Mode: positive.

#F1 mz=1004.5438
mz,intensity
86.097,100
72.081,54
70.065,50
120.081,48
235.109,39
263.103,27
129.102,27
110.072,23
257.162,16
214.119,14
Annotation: By mass alone: 129.102 C6H13N2O+, 120.081 C8H10N+, 86.097 C5H12N+, 72.081 C4H10N+, 70.065 C4H8N+. Possible markers: 120.081 (phenylalanine immonium), 86.097 (leucine or isoleucine immonium), 70.065 (proline immonium). Retention time: 3.6 min.

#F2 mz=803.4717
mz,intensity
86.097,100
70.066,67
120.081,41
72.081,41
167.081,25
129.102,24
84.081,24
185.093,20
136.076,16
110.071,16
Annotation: By mass alone: 136.076 C8H10NO+, 129.102 C6H13N2O+, 120.081 C8H10N+, 110.071 C5H8N3+, 86.097 C5H12N+, 84.081 C5H10N+, 72.081 C4H10N+, 70.066 C4H8N+. Possible markers: 136.076 (tyrosine immonium), 120.081 (phenylalanine immonium), 110.071 (histidine immonium). Retention time: 3.7 min.

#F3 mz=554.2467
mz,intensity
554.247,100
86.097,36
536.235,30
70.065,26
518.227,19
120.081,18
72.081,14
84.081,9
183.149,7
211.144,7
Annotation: Candidate ion formulas, none certain: C27H37N3NaO8+ (score 0.49, explains 98%). Mass differences fit H2O to 536.235, 2 H2O to 518.227. By mass alone: 120.081 C8H10N+, 86.097 C5H12N+, 84.081 C5H10N+, 72.081 C4H10N+, 70.065 C4H8N+. Possible markers: 120.081 (phenylalanine immonium), 86.097 (leucine or isoleucine immonium), 84.081 (lysine or pipecolate immonium). Retention time: 3.7 min.

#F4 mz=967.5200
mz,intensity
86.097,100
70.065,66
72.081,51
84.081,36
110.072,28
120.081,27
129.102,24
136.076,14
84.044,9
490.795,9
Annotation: Best ion formula, uncertain: C45H72N10NaO12+. This ion alone may not settle the call. Retention time: 3.7 min.
Annotated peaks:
  136.076 = C8H10NO+
  129.102 = C6H13N2O+
  120.081 = C8H10N+
  110.072 = C5H8N3+
  86.097 = C5H12N+
  84.081 = C5H10N+
  84.044 = C4H6NO+
  72.081 = C4H10N+
  70.065 = C4H8N+

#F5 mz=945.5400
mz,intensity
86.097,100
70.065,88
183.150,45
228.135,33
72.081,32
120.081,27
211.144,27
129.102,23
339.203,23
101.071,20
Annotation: Ion C45H73N10O12+, likely [M+H]+ of C45H72N10O12; structure open. A better scan would help confirm this. Retention time: 3.7 min.
Annotated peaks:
  228.135 = C10H18N3O3+
  211.144 = C11H19N2O2+
  183.150 = C10H19N2O+
  129.102 = C6H13N2O+
  120.081 = C8H10N+
  101.071 = C4H9N2O+
  86.097 = C5H12N+
  72.081 = C4H10N+
  70.065 = C4H8N+

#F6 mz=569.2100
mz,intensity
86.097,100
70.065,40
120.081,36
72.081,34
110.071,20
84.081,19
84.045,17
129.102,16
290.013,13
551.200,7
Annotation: Candidate ion formulas, none certain: C24H33N4O12+ (score 0.20, explains 97%); C25H29N8O8+ (score 0.19, explains 94%). By mass alone: 129.102 C6H13N2O+, 120.081 C8H10N+, 110.071 C5H8N3+, 86.097 C5H12N+, 84.081 C5H10N+, 84.045 C4H6NO+, 72.081 C4H10N+, 70.065 C4H8N+. Possible markers: 120.081 (phenylalanine immonium), 110.071 (histidine immonium), 86.097 (leucine or isoleucine immonium). Retention time: 3.7 min.

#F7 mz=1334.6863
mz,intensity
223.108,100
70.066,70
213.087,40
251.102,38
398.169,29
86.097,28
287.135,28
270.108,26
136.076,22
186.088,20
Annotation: By mass alone: 86.097 C5H12N+, 70.066 C4H8N+. Possible markers: 86.097 (leucine or isoleucine immonium), 70.066 (proline immonium). Retention time: 3.7 min.

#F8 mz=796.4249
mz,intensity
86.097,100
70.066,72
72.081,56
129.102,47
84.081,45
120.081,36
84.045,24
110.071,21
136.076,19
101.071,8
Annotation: Best ion formula, uncertain: C38H59N7NaO10+. This ion alone may not settle the call. Retention time: 3.7 min.
Annotated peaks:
  136.076 = C8H10NO+
  129.102 = C6H13N2O+
  120.081 = C8H10N+
  110.071 = C5H8N3+
  101.071 = C4H9N2O+
  86.097 = C5H12N+
  84.081 = C5H10N+
  84.045 = C4H6NO+
  72.081 = C4H10N+
  70.066 = C4H8N+

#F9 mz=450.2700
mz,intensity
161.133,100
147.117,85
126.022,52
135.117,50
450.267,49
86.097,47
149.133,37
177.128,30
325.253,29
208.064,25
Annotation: Tentatively CC(CC(=O)NCCS(=O)(=O)O)C1CCC2C3C(O)CC4CC(O)CCC4(C)C3CCC12C or a related isomer (C25H43NO6S, [M+H-2H2O]+). Retention time: 3.7 min.
Annotated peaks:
  450.267 = precursor
  325.253 = C23H33O+
  208.064 = C7H14NO4S+
  177.128 = C12H17O+
  161.133 = C12H17+
  149.133 = C11H17+
  147.117 = C11H15+
  135.117 = C10H15+
  126.022 = C2H8NO3S+
  86.097 = C5H12N+

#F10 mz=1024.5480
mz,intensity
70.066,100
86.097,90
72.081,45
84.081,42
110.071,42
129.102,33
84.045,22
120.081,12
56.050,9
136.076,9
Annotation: Best ion formula, uncertain: C47H75N11NaO13+. This ion alone may not settle the call. Retention time: 3.8 min.
Annotated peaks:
  136.076 = C8H10NO+
  129.102 = C6H13N2O+
  120.081 = C8H10N+
  110.071 = C5H8N3+
  86.097 = C5H12N+
  84.081 = C5H10N+
  84.045 = C4H6NO+
  72.081 = C4H10N+
  70.066 = C4H8N+
  56.050 = C3H6N+

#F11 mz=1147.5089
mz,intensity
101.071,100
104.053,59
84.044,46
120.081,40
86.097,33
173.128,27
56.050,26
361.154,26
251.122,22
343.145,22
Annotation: By mass alone: 120.081 C8H10N+, 101.071 C4H9N2O+, 86.097 C5H12N+, 84.044 C4H6NO+, 56.050 C3H6N+. Possible markers: 120.081 (phenylalanine immonium), 86.097 (leucine or isoleucine immonium), 84.044 (glutamate or glutamine fragment). Retention time: 3.8 min.

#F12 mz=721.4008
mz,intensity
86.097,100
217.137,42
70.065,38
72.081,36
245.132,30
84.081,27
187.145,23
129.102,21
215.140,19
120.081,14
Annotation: By mass alone: 129.102 C6H13N2O+, 120.081 C8H10N+, 86.097 C5H12N+, 84.081 C5H10N+, 72.081 C4H10N+, 70.065 C4H8N+. Possible markers: 86.097 (leucine or isoleucine immonium), 84.081 (lysine or pipecolate immonium), 70.065 (proline immonium). Retention time: 3.8 min.

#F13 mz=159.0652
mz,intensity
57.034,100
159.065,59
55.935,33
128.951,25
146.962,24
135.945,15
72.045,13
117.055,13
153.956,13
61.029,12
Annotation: Best ion formula, uncertain: C7H11O4+. Retention time: 3.8 min.

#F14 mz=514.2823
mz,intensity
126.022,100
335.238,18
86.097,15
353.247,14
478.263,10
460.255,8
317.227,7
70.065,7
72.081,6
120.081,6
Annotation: Best ion formula, uncertain: C26H44NO7S+. Likely class: Steroids and steroid derivatives. Retention time: 3.9 min.
Annotated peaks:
  478.263 = C26H40NO5S+
  353.247 = C24H33O2+
  335.238 = C24H31O+
  317.227 = C24H29+
  126.022 = C2H8NO3S+
  120.081 = C8H10N+
  86.097 = C5H12N+
  72.081 = C4H10N+
  70.065 = C4H8N+

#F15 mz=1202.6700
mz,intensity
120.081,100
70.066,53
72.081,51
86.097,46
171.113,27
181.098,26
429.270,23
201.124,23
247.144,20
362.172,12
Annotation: By mass alone: 171.113 C8H15N2O2+, 120.081 C8H10N+, 86.097 C5H12N+, 72.081 C4H10N+, 70.066 C4H8N+. Possible markers: 120.081 (phenylalanine immonium), 86.097 (leucine or isoleucine immonium), 70.066 (proline immonium). Retention time: 3.9 min.

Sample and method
Sample origin: Mus musculus
MS platform: Q Exactive
Study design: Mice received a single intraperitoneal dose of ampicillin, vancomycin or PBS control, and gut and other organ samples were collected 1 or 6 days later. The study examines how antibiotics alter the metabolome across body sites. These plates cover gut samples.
Sample: extract: methanol-water (1:1); material: caecum; method: reverse phase C18, positive ESI, Q Exactive
Dataset: ABX 3D Mouse Plates 1-16
Accession: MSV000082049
